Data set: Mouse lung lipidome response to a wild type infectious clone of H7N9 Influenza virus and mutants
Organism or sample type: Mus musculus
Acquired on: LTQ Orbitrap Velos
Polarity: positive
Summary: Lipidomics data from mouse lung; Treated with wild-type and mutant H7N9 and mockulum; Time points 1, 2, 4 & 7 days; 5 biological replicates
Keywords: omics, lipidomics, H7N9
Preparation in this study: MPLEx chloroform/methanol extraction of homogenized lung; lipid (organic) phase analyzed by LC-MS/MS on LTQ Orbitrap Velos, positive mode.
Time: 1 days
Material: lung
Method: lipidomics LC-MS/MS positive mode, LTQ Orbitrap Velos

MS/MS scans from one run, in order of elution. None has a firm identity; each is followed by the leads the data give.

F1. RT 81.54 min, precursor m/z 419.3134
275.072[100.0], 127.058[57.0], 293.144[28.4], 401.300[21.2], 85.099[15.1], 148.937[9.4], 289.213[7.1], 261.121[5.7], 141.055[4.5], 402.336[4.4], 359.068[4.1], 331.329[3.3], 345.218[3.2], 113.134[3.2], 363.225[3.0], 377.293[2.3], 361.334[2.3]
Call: Ion formula C26H43O4+; adduct and structure open. A better scan would help confirm this. Some main peaks are unassigned, so the spectrum may be mixed.

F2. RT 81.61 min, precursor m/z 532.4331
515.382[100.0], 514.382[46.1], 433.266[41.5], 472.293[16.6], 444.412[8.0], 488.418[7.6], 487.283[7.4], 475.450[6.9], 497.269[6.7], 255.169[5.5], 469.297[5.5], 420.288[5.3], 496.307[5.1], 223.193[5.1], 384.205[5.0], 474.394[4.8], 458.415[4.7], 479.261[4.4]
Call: Ion formula C33H58NO4+; adduct and structure open. A better scan would help confirm this. Some main peaks are unassigned, so the spectrum may be mixed.

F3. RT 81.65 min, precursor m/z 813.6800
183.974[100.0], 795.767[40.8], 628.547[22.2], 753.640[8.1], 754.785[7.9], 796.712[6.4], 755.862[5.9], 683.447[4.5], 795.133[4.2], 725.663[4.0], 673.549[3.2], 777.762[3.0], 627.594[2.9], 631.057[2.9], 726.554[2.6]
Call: Tentative composition C47H94N2O6P+. A better scan would help confirm this.

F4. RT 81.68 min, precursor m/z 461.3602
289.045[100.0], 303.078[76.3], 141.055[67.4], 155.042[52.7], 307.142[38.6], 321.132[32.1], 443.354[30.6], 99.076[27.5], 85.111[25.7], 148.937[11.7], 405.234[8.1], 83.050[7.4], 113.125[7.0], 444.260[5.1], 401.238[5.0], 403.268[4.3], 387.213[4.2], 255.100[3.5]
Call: Ion formula C29H49O4+; adduct and structure open. A better scan would help confirm this. Some main peaks are unassigned, so the spectrum may be mixed.

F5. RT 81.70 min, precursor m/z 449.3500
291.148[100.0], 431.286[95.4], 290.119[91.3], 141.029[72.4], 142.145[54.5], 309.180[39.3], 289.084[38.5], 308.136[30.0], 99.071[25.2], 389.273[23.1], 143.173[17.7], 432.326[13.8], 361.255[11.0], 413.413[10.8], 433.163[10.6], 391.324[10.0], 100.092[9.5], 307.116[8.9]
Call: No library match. Formula: undetermined. Neutral losses: NH3 to 432.326. By mass alone: 141.029 C5H5N2O3+.

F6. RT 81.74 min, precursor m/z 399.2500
199.072[100.0] "C6H16O5P+", 143.010[26.4] "C2H8O5P+", 111.044[19.6] "C6H7O2+", 267.119[18.0], 101.096[16.2] "C6H13O+", 299.160[16.0] "C12H28O6P+", 98.984[15.3] "H4O4P+", 129.054[11.3] "C6H9O3+", 101.059[7.5] "C5H9O2+", 195.098[7.3], 181.082[7.2], 100.112[7.1], 123.041[6.6], 325.160[6.4], 193.082[6.3], 124.999[6.1] "C2H6O4P+", 381.314[6.0], 255.118[5.3]
Call: Likely Tri(butoxyethyl)phosphate, CCCCOCCOP(=O)(OCCOCCCC)OCCOCCCC or a close isomer (C18H39O7P, [M+H]+). Likely class: Organic phosphoric acids and derivatives.
Possible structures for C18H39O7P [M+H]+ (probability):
Tri(butoxyethyl)phosphate, CCCCOCCOP(=O)(OCCOCCCC)OCCOCCCC 40%
other 60%

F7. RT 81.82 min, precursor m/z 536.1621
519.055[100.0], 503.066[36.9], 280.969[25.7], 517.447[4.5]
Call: Likely siloxane background ion. A better scan would help confirm this.

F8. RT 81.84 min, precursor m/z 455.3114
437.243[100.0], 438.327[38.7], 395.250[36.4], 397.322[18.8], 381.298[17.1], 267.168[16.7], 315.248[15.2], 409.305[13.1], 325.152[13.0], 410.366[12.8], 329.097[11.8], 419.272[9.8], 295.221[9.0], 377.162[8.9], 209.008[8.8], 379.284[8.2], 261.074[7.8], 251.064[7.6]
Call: Tentative composition C27H44NaO4+. A better scan would help confirm this.

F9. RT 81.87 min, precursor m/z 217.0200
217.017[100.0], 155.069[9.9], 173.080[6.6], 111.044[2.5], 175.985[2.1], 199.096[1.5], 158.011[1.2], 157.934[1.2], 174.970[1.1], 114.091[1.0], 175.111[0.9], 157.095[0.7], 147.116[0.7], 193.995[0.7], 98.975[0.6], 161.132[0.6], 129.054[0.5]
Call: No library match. Formula: undetermined.

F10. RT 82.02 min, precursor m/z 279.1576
149.023[100.0] "C8H5O3+", 261.218[32.1], 109.101[27.6] "C8H13+", 137.095[25.8] "C9H13O+", 121.101[24.8] "C9H13+", 123.080[22.2] "C8H11O+", 123.116[18.1] "C9H15+", 95.085[17.2] "C7H11+", 221.115[16.7], 261.142[15.1], 243.210[15.0], 116.967[14.8], 135.117[14.8] "C10H15+", 151.112[13.2] "C10H15O+", 261.176[12.9], 203.177[12.7], 201.046[12.4], 109.065[12.3] "C7H9O+"
Call: Likely formula C16H22O4 ([M+H]+, ion C16H23O4+). Likely class: Benzene and substituted derivatives.
Possible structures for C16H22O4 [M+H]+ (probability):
Dibutyl phthalate, CCCCOC(=O)c1ccccc1C(=O)OCCCC 8%
Octyl hydrogen phthalate, CCCCCCCCOC(=O)c1ccccc1C(=O)O 4%
other 88%

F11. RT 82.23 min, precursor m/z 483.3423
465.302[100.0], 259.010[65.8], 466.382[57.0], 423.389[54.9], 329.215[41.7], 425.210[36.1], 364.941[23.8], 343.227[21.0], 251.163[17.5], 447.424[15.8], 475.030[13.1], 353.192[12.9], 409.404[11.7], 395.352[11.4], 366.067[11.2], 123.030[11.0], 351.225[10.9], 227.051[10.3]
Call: Tentative composition C29H48NaO4+. Another ion of the same compound would help confirm this.

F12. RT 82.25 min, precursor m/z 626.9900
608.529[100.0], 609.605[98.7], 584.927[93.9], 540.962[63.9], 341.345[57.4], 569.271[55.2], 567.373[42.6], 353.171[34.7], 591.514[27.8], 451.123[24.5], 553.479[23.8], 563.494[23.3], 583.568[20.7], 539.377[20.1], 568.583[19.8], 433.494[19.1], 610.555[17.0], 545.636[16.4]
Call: Likely inorganic or metal-containing ion. A better scan would help confirm this.

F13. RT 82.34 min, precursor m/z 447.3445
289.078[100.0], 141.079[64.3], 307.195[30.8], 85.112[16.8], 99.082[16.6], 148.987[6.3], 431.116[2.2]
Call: Tentative composition C28H47O4+. Some main peaks are unassigned, so the spectrum may be mixed.

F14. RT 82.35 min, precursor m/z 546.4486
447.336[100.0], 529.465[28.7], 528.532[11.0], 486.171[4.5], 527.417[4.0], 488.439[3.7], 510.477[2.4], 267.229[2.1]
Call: Tentative composition C34H60NO4+. A better scan would help confirm this.

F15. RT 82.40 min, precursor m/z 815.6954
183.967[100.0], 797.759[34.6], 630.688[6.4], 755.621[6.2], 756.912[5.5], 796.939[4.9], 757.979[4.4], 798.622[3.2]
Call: Tentative composition C47H96N2O6P+.
